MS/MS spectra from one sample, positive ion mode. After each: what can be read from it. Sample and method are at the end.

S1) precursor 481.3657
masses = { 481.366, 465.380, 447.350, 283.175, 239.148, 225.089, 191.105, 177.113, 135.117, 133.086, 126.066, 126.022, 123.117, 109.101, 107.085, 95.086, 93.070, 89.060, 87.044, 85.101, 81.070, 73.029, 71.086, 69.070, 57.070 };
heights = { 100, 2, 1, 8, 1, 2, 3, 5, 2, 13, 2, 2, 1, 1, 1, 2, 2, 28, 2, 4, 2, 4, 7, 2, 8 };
annotation = ["precursor", "", "", "", "", "C13H14NaO2+", "C10H16NaO2+", "", "C10H15+", "", "", "", "", "", "", "C7H11+", "C7H9+", "", "C4H7O2+", "C6H13+", "C6H9+", "C3H5O2+", "C5H11+", "C5H9+", "C4H9+"]
Assignment: Ion formula probably C30H50NaO3+. This scan alone may not settle the call. It comes off at 5.6 min.

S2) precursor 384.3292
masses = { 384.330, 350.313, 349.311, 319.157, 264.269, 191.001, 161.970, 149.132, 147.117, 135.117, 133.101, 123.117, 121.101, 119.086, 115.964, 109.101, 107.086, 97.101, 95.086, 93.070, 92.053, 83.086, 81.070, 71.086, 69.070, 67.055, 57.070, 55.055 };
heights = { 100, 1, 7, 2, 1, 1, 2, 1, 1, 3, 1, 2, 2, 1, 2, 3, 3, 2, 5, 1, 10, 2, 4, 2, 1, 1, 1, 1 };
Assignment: Fragments with one fitting formula: 149.132 C11H17+, 147.117 C11H15+, 135.117 C10H15+, 133.101 C10H13+, 123.117 C9H15+, 121.101 C9H13+, 119.086 C9H11+, 109.101 C8H13+, 107.086 C8H11+, 97.101 C7H13+, 95.086 C7H11+, 93.070 C7H9+, 83.086 C6H11+, 81.070 C6H9+, 71.086 C5H11+, 69.070 C5H9+, 67.055 C5H7+, 57.070 C4H9+, 55.055 C4H7+. It comes off at 5.6 min.

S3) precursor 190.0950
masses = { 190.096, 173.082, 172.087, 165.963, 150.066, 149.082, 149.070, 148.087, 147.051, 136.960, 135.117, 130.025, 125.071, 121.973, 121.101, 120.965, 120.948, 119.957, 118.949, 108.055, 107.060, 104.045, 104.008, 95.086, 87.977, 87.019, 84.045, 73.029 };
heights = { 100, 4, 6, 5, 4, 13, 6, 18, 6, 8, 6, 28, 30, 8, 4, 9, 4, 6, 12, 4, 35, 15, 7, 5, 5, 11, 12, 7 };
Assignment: Fragments with one fitting formula: 135.117 C10H15+, 121.101 C9H13+, 108.055 C5H6N3+, 107.060 C6H7N2+, 95.086 C7H11+, 84.045 C4H6NO+. It comes off at 5.6 min.

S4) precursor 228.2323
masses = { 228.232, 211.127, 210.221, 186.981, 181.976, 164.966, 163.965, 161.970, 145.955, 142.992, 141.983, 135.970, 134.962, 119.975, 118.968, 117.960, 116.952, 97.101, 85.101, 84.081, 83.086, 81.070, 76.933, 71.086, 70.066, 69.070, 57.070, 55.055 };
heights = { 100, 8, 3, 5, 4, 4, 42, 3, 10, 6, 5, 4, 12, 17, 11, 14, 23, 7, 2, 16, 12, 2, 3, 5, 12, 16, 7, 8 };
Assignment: Likely formula C14H29NO ([M+H]+, ion C14H30NO+). It comes off at 5.6 min.

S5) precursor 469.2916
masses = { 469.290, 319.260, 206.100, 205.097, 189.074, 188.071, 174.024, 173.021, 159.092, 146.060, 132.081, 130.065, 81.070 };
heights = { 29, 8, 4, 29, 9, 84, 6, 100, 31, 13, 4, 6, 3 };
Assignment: The ion is C22H46O8P+. This scan alone may not settle the call. It comes off at 5.7 min.

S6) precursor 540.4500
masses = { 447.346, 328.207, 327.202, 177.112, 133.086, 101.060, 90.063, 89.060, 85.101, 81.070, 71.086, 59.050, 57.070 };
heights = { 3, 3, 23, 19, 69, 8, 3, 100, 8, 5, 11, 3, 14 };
annotation = ["", "", "C14H31O8+", "", "", "C5H9O2+", "", "", "C6H13+", "C6H9+", "C5H11+", "", "C4H9+"]
Assignment: [M+NH4]+ of C28H58O8; a weak lead is CCCCCCCCCCCCCCOCCOCCOCCOCCOCCOCCOCCO or something close to it. It comes off at 5.7 min.
Structure candidates for C28H58O8 [M+NH4]+, most likely first: CCCCCCCCCCCCCCOCCOCCOCCOCCOCCOCCOCCO 58%; not listed 42%

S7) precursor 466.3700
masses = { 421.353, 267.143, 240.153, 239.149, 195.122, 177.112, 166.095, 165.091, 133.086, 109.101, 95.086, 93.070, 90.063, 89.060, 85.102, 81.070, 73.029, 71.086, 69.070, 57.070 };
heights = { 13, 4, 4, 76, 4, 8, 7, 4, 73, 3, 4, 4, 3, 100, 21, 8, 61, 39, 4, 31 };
annotation = ["C23H49O6+ loss of CH3NO", "C11H23O7+", "", "C10H23O6+", "", "", "", "C10H13O2+", "", "", "", "", "", "", "C6H13+", "C6H9+", "C3H5O2+", "C5H11+", "", "C4H9+"]
Assignment: Ion formula probably C24H52NO7+. This scan alone may not settle the call. It comes off at 5.7 min.
Structure candidates for C24H48O7 [M+NH4]+, most likely first: CCCCCCCCCCCCCC(=O)OCCOCCOCCOCCOCCO 4%; CCCCCCCCCCCCCOCCOCCOCCOCCOCCOC=O (in silico) 4%; CCCCCCCCCCCCOCCOCCOCCOCCOCCOC(C)=O 3%; not listed 89%

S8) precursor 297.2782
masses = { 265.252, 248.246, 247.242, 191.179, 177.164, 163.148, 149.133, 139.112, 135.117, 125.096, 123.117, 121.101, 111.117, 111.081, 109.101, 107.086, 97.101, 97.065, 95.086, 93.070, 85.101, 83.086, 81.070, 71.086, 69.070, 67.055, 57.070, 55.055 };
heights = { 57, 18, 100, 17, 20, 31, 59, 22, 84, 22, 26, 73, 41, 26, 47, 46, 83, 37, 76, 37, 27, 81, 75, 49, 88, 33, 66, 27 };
annotation = ["C18H33O+ loss of CH4O", "", "C18H31+ loss of CH6O2", "", "", "C12H19+", "C11H17+", "C9H15O+", "C10H15+", "C8H13O+", "C9H15+", "C9H13+", "C8H15+", "C7H11O+", "C8H13+", "C8H11+", "C7H13+", "C6H9O+", "C7H11+", "C7H9+", "C6H13+", "C6H11+", "C6H9+", "C5H11+", "C5H9+", "C5H7+", "C4H9+", "C4H7+"]
Assignment: A weak lead: FA 18:1 methyl ester, C19H36O2, [M+H]+. It comes off at 5.7 min.

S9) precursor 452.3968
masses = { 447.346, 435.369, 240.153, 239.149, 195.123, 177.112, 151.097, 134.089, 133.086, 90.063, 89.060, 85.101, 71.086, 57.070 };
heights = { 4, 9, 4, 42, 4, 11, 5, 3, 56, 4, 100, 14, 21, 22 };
annotation = ["", "C24H51O6+ loss of NH3", "", "C10H23O6+", "", "", "C6H15O4+", "", "", "", "", "C6H13+", "C5H11+", "C4H9+"]
Assignment: [M+NH4]+ of C24H50O6; a weak lead is CCCCCCCCCCCCCCOCCOCCOCCOCCOCCO or something close to it. Class: Organooxygen compounds. It comes off at 5.7 min.
Structure candidates for C24H50O6 [M+NH4]+, most likely first: CCCCCCCCCCCCCCOCCOCCOCCOCCOCCO 55%; not listed 45%

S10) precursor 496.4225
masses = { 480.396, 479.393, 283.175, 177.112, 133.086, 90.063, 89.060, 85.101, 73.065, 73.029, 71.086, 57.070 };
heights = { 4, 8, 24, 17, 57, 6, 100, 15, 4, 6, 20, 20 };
annotation = ["", "C26H55O7+ loss of NH3", "C12H27O7+", "", "", "", "", "C6H13+", "", "C3H5O2+", "C5H11+", "C4H9+"]
Assignment: [M+NH4]+ of C26H54O7; a weak lead is 3,6,9,12,15,18-Hexaoxadotriacontan-1-ol, CCCCCCCCCCCCCCOCCOCCOCCOCCOCCOCCO or something close to it. It comes off at 5.7 min.
Structure candidates for C26H54O7 [M+NH4]+, most likely first: 3,6,9,12,15,18-Hexaoxadotriacontan-1-ol, CCCCCCCCCCCCCCOCCOCCOCCOCCOCCOCCO 58%; not listed 42%

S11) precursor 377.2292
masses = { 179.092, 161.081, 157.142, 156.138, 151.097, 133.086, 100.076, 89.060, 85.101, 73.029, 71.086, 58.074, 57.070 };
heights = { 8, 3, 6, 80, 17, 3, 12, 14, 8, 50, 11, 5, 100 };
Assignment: Fragments with one fitting formula: 89.060 C4H9O2+, 85.101 C6H13+, 73.029 C3H5O2+, 71.086 C5H11+, 57.070 C4H9+. Ranked ion formulas (unconfirmed): C17H33N2O7+ 0.25. It comes off at 5.7 min.

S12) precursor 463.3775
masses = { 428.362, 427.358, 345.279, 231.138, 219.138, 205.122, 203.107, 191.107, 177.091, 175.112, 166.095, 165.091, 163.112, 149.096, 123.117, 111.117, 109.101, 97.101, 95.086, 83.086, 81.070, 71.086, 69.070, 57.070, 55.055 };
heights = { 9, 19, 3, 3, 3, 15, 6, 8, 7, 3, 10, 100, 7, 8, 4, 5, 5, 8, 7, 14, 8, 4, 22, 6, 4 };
annotation = ["", "C29H47O2+ loss of 2 H2O", "", "", "", "C13H17O2+", "C13H15O2+", "C12H15O2+", "C11H13O2+", "", "", "C10H13O2+", "C11H15O+", "C10H13O+", "", "C8H15+", "C8H13+", "C7H13+", "C7H11+", "C6H11+", "C6H9+", "", "C5H9+", "C4H9+", "C4H7+"]
Assignment: [M+H]+ of C29H50O4; a weak lead is Cc1c(C)c2c(c(C)c1O)CCC(C)(CCCC(C)CCCC(C)(O)CCCC(C)(C)O)O2 or something close to it. It comes off at 5.7 min.
Structure candidates for C29H50O4 [M+H]+, most likely first: Cc1c(C)c2c(c(C)c1O)CCC(C)(CCCC(C)CCCC(C)(O)CCCC(C)(C)O)O2 15%; Cc1c(C)c2c(c(C)c1O)CCC(C)(CCCC(C)CC(O)CC(C)CCCC(C)(C)O)O2 5%; not listed 80%

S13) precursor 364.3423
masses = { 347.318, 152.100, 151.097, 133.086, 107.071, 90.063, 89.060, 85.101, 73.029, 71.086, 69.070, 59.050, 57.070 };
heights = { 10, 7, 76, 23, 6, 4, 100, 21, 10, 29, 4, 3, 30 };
annotation = ["C20H43O4+ loss of NH3", "", "C6H15O4+", "", "C4H11O3+", "", "", "C6H13+", "C3H5O2+", "C5H11+", "", "", "C4H9+"]
Assignment: [M+NH4]+ of C20H42O4; probably 2-[2-(2-tetradecoxyethoxy)ethoxy]ethanol, CCCCCCCCCCCCCCOCCOCCOCCO or a near isomer. It comes off at 5.7 min.
Structure candidates for C20H42O4 [M+NH4]+, most likely first: 2-[2-(2-tetradecoxyethoxy)ethoxy]ethanol, CCCCCCCCCCCCCCOCCOCCOCCO 71%; not listed 29%

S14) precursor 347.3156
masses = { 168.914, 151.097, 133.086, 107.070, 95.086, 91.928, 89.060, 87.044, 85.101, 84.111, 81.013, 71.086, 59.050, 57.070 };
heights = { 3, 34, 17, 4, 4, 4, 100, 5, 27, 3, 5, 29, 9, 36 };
annotation = ["", "C6H15O4+", "", "C4H11O3+", "", "", "", "C4H7O2+", "C6H13+", "", "", "C5H11+", "C3H7O+", "C4H9+"]
Assignment: [M+H]+ of C20H42O4; probably 2-[2-(2-tetradecoxyethoxy)ethoxy]ethanol, CCCCCCCCCCCCCCOCCOCCOCCO or a near isomer. Class: Organooxygen compounds. It comes off at 5.7 min.
Structure candidates for C20H42O4 [M+H]+, most likely first: 2-[2-(2-tetradecoxyethoxy)ethoxy]ethanol, CCCCCCCCCCCCCCOCCOCCOCCO 71%; not listed 29%

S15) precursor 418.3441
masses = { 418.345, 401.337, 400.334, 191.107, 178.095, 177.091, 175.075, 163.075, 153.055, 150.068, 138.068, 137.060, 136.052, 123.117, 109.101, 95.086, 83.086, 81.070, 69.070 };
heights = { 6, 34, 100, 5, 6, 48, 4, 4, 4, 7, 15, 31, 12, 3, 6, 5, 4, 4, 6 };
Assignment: Precursor loses H2O to 400.334. Fragments with one fitting formula: 109.101 C8H13+, 95.086 C7H11+, 69.070 C5H9+. It comes off at 5.7 min.

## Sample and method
Organism or sample type: Mus musculus
MS platform: Q Exactive
Preparation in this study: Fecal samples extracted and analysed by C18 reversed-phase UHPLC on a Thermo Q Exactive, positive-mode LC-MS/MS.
Method: C18 RP UHPLC, Q Exactive, positive mode
Strain: C57BL/6N
Treatment: sleep disruption
Medium: high-fat diet
Material: feces
Time: day 4 of sleep disruption
Latitude and longitude as deposited: 42.06 N, 87.67 W
Data set: ONR MouseStudy
Accession: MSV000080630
